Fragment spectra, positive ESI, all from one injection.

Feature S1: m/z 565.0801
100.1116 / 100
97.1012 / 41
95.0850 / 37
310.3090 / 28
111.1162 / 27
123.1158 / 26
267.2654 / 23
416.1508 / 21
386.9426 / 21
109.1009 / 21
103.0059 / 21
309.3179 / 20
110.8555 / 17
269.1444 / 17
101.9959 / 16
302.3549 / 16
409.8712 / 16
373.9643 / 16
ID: Small ions: 123.1158 C9H15+, 111.1162 C8H15+, 109.1009 C8H13+, 100.1116 C6H14N+, 97.1012 C7H13+, 95.0850 C7H11+. RT = 78.5 min

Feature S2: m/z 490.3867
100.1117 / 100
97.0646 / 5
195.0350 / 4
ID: Ion formula probably C30H52NO4+. This scan alone may not settle the call. (p = 0.83). RT = 78.6 min.
Peak assignments: 97.0646 C6H9O+; 100.1117 C6H14N+

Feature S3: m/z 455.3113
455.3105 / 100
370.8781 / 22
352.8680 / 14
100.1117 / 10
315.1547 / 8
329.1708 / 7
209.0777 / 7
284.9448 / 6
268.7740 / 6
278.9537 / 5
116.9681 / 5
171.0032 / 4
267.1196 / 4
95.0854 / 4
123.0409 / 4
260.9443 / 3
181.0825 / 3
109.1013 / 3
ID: Ion formula probably C27H44NaO4+. RT = 78.7 min

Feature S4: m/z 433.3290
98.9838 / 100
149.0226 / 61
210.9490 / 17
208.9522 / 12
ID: Ion formula probably C27H45O4+. Much of the strong signal is not assigned to this ion. RT = 78.7 min

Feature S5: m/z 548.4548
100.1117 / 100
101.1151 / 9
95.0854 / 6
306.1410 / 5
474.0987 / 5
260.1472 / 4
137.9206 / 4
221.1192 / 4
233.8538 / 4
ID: Ion formula probably C34H60NO4+. The selected precursor is its M+2 isotope peak. (p = 0.55). RT = 78.8 min

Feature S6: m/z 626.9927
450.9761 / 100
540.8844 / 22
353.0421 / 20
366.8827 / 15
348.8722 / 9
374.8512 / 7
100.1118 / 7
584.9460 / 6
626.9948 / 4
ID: Likely inorganic or metal-containing ion. (p = 0.80). RT = 78.8 min

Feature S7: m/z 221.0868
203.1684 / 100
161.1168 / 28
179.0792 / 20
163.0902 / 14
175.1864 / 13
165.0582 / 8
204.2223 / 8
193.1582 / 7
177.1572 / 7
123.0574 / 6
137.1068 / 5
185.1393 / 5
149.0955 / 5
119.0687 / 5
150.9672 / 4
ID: Small ions: 149.0955 C10H13O+. RT = 78.9 min

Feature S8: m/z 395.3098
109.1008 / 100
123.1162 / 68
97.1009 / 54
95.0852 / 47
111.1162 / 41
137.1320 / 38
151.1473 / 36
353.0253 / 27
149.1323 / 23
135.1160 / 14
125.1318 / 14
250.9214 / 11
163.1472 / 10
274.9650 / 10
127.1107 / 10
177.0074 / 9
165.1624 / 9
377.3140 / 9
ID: Small ions: 165.1624 C12H21+, 163.1472 C12H19+, 151.1473 C11H19+, 149.1323 C11H17+, 137.1320 C10H17+, 135.1160 C10H15+, 125.1318 C9H17+, 123.1162 C9H15+, 111.1162 C8H15+, 109.1008 C8H13+, 97.1009 C7H13+, 95.0852 C7H11+. RT = 78.9 min

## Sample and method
Organism or sample type: Mus musculus
Mass spectrometer: LTQ Orbitrap Velos Pro
Time: 1 days
Material: lung
Method: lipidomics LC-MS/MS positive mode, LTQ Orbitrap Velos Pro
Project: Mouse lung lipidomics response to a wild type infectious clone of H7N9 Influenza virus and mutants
